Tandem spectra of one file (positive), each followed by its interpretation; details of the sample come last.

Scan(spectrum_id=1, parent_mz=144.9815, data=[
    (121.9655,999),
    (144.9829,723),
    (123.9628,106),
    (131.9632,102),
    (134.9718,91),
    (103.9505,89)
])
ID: Likely inorganic or metal-containing ion. Confidence 0.80. Eluted at 6.5 min.

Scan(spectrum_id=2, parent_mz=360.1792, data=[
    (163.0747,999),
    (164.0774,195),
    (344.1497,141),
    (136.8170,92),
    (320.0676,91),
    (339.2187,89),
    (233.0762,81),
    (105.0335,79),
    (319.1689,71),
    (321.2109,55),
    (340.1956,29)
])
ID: Best ion formula, uncertain: C20H26NO5+. Confidence 0.90. Eluted at 6.0 min.
Fragment ions: 105.0335: C7H5O+ | 163.0747: C10H11O2+ | 344.1497: C19H22NO5+
Candidates for C20H22O5 [M+NH4]+, with the chance of each: Di(propylene glycol) dibenzoate, CC(COCC(C)OC(=O)c1ccccc1)OC(=O)c1ccccc1: 20% | other: 80%

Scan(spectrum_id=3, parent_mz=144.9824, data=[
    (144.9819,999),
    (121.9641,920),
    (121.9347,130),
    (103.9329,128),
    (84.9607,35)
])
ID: Ion formula C5H2N2NaS+; adduct and structure open. This scan alone may not settle the call. Much of the strong signal is not assigned to this ion. Eluted at 6.6 min.

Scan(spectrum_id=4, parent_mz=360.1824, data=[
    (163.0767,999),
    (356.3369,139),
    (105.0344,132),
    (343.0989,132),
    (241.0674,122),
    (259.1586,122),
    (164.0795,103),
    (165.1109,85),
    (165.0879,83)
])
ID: Tentatively Di(propylene glycol) dibenzoate, CC(COCC(C)OC(=O)c1ccccc1)OC(=O)c1ccccc1 (C20H22O5, [M+NH4]+). Likely class: Benzene and substituted derivatives. Confidence 0.57. Eluted at 6.7 min.
Fragment ions: 105.0344: C7H5O+ | 163.0767: C10H11O2+ | 165.1109: C7H17O4+
Candidates for C20H22O5 [M+NH4]+, with the chance of each: Di(propylene glycol) dibenzoate, CC(COCC(C)OC(=O)c1ccccc1)OC(=O)c1ccccc1: 57% | 2-(2-benzoyloxypropoxy)propyl benzoate, CC(COC(=O)c1ccccc1)OCC(C)OC(=O)c1ccccc1: 12% | 2-(1-benzoyloxypropan-2-yloxy)propyl benzoate, CC(COC(=O)c1ccccc1)OC(C)COC(=O)c1ccccc1: 6% | 3-(3-benzoyloxypropoxy)propyl benzoate, O=C(OCCCOCCCOC(=O)c1ccccc1)c1ccccc1: 4% | other: 21%

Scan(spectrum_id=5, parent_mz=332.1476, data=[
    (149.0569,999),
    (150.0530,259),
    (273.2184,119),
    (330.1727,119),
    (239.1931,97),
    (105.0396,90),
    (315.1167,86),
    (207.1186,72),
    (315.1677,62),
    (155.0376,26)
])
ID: Best ion formula, uncertain: C18H22NO5+. This scan alone may not settle the call. Much of the strong signal is not assigned to this ion. Eluted at 6.4 min.

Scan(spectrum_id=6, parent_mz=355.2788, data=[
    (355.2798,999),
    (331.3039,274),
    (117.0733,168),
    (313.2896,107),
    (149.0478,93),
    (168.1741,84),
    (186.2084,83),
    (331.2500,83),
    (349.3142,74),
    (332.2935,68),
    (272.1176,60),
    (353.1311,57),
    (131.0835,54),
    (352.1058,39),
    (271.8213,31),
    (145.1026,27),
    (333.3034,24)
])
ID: Best ion formula, uncertain: C21H39O4+. This scan alone may not settle the call. Eluted at 6.8 min.

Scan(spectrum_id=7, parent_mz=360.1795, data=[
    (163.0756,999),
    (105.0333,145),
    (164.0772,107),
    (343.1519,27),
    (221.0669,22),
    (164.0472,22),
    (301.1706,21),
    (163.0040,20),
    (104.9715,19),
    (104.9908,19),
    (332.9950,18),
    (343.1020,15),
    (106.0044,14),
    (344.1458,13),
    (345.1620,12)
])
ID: Tentatively Di(propylene glycol) dibenzoate, CC(COCC(C)OC(=O)c1ccccc1)OC(=O)c1ccccc1 (C20H22O5, [M+NH4]+). Likely class: Benzene and substituted derivatives. Confidence 0.62. Eluted at 6.1 min.
Fragment ions: 105.0333: C7H5O+ | 163.0756: C10H11O2+
Candidates for C20H22O5 [M+NH4]+, with the chance of each: Di(propylene glycol) dibenzoate, CC(COCC(C)OC(=O)c1ccccc1)OC(=O)c1ccccc1: 62% | 2-(2-benzoyloxypropoxy)propyl benzoate, CC(COC(=O)c1ccccc1)OCC(C)OC(=O)c1ccccc1: 14% | 2-(1-benzoyloxypropan-2-yloxy)propyl benzoate, CC(COC(=O)c1ccccc1)OC(C)COC(=O)c1ccccc1: 6% | 3-(3-benzoyloxypropoxy)propyl benzoate, O=C(OCCCOCCCOC(=O)c1ccccc1)c1ccccc1: 4% | other: 14%

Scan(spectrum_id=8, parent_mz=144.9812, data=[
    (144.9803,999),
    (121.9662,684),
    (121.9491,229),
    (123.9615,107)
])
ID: Best ion formula, uncertain: C2H7ClO3P+. Eluted at 6.9 min.

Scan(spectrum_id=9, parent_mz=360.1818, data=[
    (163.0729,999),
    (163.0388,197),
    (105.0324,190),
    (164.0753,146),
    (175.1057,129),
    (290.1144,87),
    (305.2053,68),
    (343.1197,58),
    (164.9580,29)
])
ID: Best ion formula, uncertain: C20H26NO5+. This scan alone may not settle the call. Much of the strong signal is not assigned to this ion. Eluted at 6.0 min.

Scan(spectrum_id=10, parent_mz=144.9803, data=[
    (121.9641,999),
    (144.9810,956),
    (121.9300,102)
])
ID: Best ion formula, uncertain: C2H7ClO3P+. This scan alone may not settle the call. Eluted at 6.9 min.

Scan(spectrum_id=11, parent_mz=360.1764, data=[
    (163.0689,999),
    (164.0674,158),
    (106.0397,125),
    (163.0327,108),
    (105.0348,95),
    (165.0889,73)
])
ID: Ion formula C20H26NO5+; adduct and structure open. This scan alone may not settle the call. Much of the strong signal is not assigned to this ion. Eluted at 5.8 min.

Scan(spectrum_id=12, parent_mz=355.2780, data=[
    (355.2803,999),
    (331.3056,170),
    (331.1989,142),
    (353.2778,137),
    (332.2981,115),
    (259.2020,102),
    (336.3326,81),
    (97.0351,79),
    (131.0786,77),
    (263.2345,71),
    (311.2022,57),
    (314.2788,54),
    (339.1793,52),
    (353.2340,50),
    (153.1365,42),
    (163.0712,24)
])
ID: Best ion formula, uncertain: C19H40NaO4+. This ion alone may not settle the call. Eluted at 6.8 min.

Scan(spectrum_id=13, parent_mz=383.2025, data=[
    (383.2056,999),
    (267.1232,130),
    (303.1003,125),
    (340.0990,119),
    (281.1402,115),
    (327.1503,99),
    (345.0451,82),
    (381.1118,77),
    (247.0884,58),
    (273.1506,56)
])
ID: Tentatively Tributyl citrate, CCCCOC(=O)CC(O)(CC(=O)OCCCC)C(=O)OCCCC (C18H32O7, [M+Na]+). Eluted at 6.3 min.

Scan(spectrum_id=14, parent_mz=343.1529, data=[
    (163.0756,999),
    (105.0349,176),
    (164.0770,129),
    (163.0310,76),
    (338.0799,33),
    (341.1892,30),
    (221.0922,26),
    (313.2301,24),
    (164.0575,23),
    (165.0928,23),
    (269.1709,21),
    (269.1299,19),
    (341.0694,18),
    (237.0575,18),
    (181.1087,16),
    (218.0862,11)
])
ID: Likely Di(propylene glycol) dibenzoate, CC(COCC(C)OC(=O)c1ccccc1)OC(=O)c1ccccc1 or a close isomer (C20H22O5, [M+H]+). Likely class: Benzene and substituted derivatives. This scan alone may not settle the call. Confidence 0.79. Eluted at 5.9 min.
Fragment ions: 105.0349: C7H5O+ | 163.0756: C10H11O2+
Candidates for C20H22O5 [M+H]+, with the chance of each: Di(propylene glycol) dibenzoate, CC(COCC(C)OC(=O)c1ccccc1)OC(=O)c1ccccc1: 39% | 2-(2-benzoyloxypropoxy)propyl benzoate, CC(COC(=O)c1ccccc1)OCC(C)OC(=O)c1ccccc1: 9% | 3-(3-benzoyloxypropoxy)propyl benzoate, O=C(OCCCOCCCOC(=O)c1ccccc1)c1ccccc1: 8% | 2-(1-benzoyloxypropan-2-yloxy)propyl benzoate, CC(COC(=O)c1ccccc1)OC(C)COC(=O)c1ccccc1: 7% | other: 37%

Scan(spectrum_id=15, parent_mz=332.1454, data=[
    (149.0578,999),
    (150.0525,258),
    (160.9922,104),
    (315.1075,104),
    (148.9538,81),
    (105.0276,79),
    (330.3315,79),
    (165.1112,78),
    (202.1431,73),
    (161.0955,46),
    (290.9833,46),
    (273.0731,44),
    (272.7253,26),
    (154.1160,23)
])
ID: Ion formula C18H22NO5+; adduct and structure open. This scan alone may not settle the call. Confidence 0.95. Eluted at 6.4 min.
Fragment ions: 149.0578: C9H9O2+ | 161.0955: C11H13O+ | 273.0731: C15H13O5+
Candidates for C18H18O5 [M+NH4]+, with the chance of each: Diethylene glycol dibenzoate, O=C(OCCOCCOC(=O)c1ccccc1)c1ccccc1: 30% | other: 70%

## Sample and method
MS platform: maXis
Method: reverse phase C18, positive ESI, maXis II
Run type: blank
Project: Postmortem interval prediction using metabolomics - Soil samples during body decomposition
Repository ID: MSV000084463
